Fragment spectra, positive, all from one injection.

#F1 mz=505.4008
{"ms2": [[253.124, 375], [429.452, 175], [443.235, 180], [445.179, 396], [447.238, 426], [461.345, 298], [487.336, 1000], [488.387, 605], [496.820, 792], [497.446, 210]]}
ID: Ion formula probably C30H53N2O4+. A better scan would help confirm this. RT = 25.5 min

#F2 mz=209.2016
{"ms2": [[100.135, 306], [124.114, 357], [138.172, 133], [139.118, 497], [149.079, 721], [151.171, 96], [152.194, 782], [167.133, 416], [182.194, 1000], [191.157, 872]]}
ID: Ion formula C13H25N2+; adduct and structure open. A better scan would help confirm this. RT = 25.2 min

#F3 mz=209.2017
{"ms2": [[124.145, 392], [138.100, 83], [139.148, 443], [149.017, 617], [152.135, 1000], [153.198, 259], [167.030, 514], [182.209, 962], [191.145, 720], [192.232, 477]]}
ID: Ion formula probably C13H25N2+. A better scan would help confirm this. RT = 26.7 min

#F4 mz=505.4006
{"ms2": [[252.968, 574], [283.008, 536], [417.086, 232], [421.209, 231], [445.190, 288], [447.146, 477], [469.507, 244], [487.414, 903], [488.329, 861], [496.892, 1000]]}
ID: Ion formula probably C30H53N2O4+. A better scan would help confirm this. RT = 26.5 min

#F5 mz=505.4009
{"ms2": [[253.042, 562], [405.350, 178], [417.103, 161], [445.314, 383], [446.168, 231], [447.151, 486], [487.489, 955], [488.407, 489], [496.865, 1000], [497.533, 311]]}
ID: Ion formula probably C30H53N2O4+. A better scan would help confirm this. RT = 26.4 min

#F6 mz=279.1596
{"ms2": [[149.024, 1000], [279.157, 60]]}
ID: Likely formula C16H22O4 ([M+H]+, ion C16H23O4+). Confidence 0.83. RT = 26.1 min.
Peak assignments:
279.157 precursor
149.024 C8H5O3+
Candidates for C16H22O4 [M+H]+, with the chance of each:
0.34 Dibutyl phthalate, CCCCOC(=O)c1ccccc1C(=O)OCCCC
0.07 Diisobutyl phthalate, CC(C)COC(=O)c1ccccc1C(=O)OCC(C)C
0.07 Octyl hydrogen phthalate, CCCCCCCCOC(=O)c1ccccc1C(=O)O
0.52 something else

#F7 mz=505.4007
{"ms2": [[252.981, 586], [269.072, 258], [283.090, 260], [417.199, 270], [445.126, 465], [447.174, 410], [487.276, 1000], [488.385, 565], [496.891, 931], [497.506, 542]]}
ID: Ion formula probably C30H53N2O4+. A better scan would help confirm this. RT = 26.9 min

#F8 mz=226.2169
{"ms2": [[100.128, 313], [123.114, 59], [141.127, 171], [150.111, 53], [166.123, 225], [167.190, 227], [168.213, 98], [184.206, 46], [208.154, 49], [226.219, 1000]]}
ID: Mass differences fit C2H2O to 184.206. RT = 26.4 min

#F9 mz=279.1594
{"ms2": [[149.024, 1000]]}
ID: Likely formula C16H22O4 ([M+H]+, ion C16H23O4+). Class: Benzene and substituted derivatives. Confidence 0.89. RT = 25.9 min.
Peak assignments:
149.024 C8H5O3+
Candidates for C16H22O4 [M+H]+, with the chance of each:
0.30 Diisobutyl phthalate, CC(C)COC(=O)c1ccccc1C(=O)OCC(C)C
0.06 Dibutyl phthalate, CCCCOC(=O)c1ccccc1C(=O)OCCCC
0.06 Octyl hydrogen phthalate, CCCCCCCCOC(=O)c1ccccc1C(=O)O
0.58 something else

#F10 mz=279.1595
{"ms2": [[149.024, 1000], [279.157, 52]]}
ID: Likely formula C16H22O4 ([M+H]+, ion C16H23O4+). Class: Benzene and substituted derivatives. Confidence 0.84. RT = 26.4 min.
Peak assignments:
279.157 precursor
149.024 C8H5O3+
Candidates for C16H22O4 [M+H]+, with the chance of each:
0.30 Dibutyl phthalate, CCCCOC(=O)c1ccccc1C(=O)OCCCC
0.06 Octyl hydrogen phthalate, CCCCCCCCOC(=O)c1ccccc1C(=O)O
0.06 Diisobutyl phthalate, CC(C)COC(=O)c1ccccc1C(=O)OCC(C)C
0.58 something else

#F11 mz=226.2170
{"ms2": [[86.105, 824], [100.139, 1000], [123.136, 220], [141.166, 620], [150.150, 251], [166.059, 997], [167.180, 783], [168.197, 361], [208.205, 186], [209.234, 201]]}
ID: Ion formula probably C14H28NO+. A better scan would help confirm this. RT = 26.2 min

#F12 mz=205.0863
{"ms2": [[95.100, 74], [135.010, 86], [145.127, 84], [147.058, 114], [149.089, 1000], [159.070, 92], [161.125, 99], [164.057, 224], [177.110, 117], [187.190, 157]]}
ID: Ion formula probably C12H13O3+. A better scan would help confirm this. Much of the strong signal is not assigned to this ion. RT = 25.6 min

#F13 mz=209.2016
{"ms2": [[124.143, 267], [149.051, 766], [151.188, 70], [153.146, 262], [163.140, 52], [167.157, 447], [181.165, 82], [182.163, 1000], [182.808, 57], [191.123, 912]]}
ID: Ion formula C13H25N2+; adduct and structure open. A better scan would help confirm this. RT = 26.8 min

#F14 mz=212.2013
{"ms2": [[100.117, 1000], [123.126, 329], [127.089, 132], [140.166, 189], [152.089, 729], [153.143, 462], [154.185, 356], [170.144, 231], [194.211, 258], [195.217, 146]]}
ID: Ion formula probably C13H26NO+. A better scan would help confirm this. RT = 26.9 min

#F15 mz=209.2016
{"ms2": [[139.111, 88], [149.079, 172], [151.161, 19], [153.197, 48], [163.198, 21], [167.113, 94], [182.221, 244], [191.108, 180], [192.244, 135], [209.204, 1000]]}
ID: Ion formula C13H25N2+; adduct and structure open. A better scan would help confirm this. RT = 26.4 min

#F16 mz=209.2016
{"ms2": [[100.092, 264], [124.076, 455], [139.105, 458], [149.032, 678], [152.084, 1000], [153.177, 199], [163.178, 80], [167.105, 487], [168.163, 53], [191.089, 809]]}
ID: Ion formula C13H25N2+; adduct and structure open. A better scan would help confirm this. RT = 26.3 min

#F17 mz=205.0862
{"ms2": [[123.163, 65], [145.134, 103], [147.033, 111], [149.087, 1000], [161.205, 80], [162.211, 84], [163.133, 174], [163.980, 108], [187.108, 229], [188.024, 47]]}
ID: Ion formula probably C12H13O3+. A better scan would help confirm this. Much of the strong signal is not assigned to this ion. RT = 26.8 min

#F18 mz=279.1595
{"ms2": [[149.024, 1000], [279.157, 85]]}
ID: Likely formula C16H22O4 ([M+H]+, ion C16H23O4+). Class: Benzene and substituted derivatives. Confidence 0.74. RT = 25.8 min.
Peak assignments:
279.157 precursor
149.024 C8H5O3+
Candidates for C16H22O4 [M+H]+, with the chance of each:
0.25 Diisobutyl phthalate, CC(C)COC(=O)c1ccccc1C(=O)OCC(C)C
0.07 Dibutyl phthalate, CCCCOC(=O)c1ccccc1C(=O)OCCCC
0.05 Octyl hydrogen phthalate, CCCCCCCCOC(=O)c1ccccc1C(=O)O
0.63 something else

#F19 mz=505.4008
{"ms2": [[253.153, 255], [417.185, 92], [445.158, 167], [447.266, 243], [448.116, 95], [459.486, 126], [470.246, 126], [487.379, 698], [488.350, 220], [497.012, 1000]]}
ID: Ion formula probably C30H53N2O4+. A better scan would help confirm this. RT = 26.7 min

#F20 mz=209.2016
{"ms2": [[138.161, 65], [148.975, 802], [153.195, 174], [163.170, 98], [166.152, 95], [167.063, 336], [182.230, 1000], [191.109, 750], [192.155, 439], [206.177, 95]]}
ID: Ion formula C13H25N2+; adduct and structure open. A better scan would help confirm this. RT = 25.5 min

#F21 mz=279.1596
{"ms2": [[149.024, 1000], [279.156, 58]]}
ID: Likely formula C16H22O4 ([M+H]+, ion C16H23O4+). A better scan would help confirm this. Confidence 0.85. RT = 26.9 min.
Peak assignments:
279.156 precursor
149.024 C8H5O3+
Candidates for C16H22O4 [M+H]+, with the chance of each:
0.30 Diisobutyl phthalate, CC(C)COC(=O)c1ccccc1C(=O)OCC(C)C
0.07 Dibutyl phthalate, CCCCOC(=O)c1ccccc1C(=O)OCCCC
0.06 Octyl hydrogen phthalate, CCCCCCCCOC(=O)c1ccccc1C(=O)O
0.57 something else

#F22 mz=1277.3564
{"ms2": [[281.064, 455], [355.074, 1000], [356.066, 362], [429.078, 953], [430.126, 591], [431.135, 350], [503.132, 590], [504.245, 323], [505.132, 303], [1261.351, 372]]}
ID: Reads as siloxane background ion. A better scan would help confirm this. Confidence 0.93. RT = 26.1 min

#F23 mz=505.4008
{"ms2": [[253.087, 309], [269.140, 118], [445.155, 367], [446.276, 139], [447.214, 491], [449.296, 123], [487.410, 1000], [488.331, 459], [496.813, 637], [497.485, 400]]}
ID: Ion formula probably C30H53N2O4+. A better scan would help confirm this. Much of the strong signal is not assigned to this ion. RT = 25.9 min

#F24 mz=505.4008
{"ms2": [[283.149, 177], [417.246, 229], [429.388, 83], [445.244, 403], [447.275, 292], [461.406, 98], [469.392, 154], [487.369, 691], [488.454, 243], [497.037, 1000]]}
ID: Ion formula probably C30H53N2O4+. A better scan would help confirm this. RT = 25.4 min

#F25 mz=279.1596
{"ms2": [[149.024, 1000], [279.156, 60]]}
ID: Likely formula C16H22O4 ([M+H]+, ion C16H23O4+). Class: Benzene and substituted derivatives. Confidence 0.83. RT = 25.4 min.
Peak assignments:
279.156 precursor
149.024 C8H5O3+
Candidates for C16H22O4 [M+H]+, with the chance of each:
0.30 Diisobutyl phthalate, CC(C)COC(=O)c1ccccc1C(=O)OCC(C)C
0.08 Dibutyl phthalate, CCCCOC(=O)c1ccccc1C(=O)OCCCC
0.62 something else

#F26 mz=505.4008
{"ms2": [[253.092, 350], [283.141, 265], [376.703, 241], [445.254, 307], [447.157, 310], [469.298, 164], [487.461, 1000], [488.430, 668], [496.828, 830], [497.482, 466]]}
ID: Ion formula probably C30H53N2O4+. A better scan would help confirm this. RT = 26.1 min

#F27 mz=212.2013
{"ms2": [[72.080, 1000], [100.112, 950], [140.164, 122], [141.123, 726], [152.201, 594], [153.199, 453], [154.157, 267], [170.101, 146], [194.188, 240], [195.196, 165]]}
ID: Ion formula C13H26NO+; adduct and structure open. RT = 25.6 min

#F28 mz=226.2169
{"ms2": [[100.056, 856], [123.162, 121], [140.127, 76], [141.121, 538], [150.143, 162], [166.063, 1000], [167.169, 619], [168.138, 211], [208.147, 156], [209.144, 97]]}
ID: Ion formula probably C14H28NO+. A better scan would help confirm this. RT = 25.8 min

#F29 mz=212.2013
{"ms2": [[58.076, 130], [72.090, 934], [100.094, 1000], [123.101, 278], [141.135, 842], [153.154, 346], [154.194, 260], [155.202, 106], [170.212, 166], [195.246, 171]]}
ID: Ion formula probably C13H26NO+. A better scan would help confirm this. RT = 26.5 min

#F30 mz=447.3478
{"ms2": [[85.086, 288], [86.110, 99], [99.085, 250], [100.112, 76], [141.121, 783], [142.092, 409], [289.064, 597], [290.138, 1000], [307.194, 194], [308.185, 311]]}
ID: Ion formula C28H47O4+; adduct and structure open. A better scan would help confirm this. Much of the strong signal is not assigned to this ion. RT = 26.9 min

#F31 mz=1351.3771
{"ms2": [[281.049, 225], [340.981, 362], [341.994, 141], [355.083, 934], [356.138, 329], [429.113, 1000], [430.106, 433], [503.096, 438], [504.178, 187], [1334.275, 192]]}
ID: Reads as siloxane background ion. A better scan would help confirm this. Confidence 0.93. RT = 26.4 min

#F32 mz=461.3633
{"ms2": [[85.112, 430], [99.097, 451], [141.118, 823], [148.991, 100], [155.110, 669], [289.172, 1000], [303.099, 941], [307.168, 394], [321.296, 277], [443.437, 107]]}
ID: Ion formula probably C29H49O4+. A better scan would help confirm this. Much of the strong signal is not assigned to this ion. RT = 26.6 min

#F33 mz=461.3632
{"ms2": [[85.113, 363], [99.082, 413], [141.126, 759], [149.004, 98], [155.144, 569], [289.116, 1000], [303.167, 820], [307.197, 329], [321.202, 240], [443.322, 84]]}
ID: Ion formula probably C29H49O4+. A better scan would help confirm this. Much of the strong signal is not assigned to this ion. RT = 26.8 min

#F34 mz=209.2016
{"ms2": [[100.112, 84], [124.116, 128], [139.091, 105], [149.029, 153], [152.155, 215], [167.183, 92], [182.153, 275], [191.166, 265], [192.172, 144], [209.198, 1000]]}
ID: Ion formula C13H25N2+; adduct and structure open. A better scan would help confirm this. RT = 25.9 min

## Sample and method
Sample origin: Homo sapiens
Acquired on: LTQ Velos ETD
Clinical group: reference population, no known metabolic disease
Material: cerebrospinal fluid
Method: LC-MS/MS lipidomics, positive mode
Data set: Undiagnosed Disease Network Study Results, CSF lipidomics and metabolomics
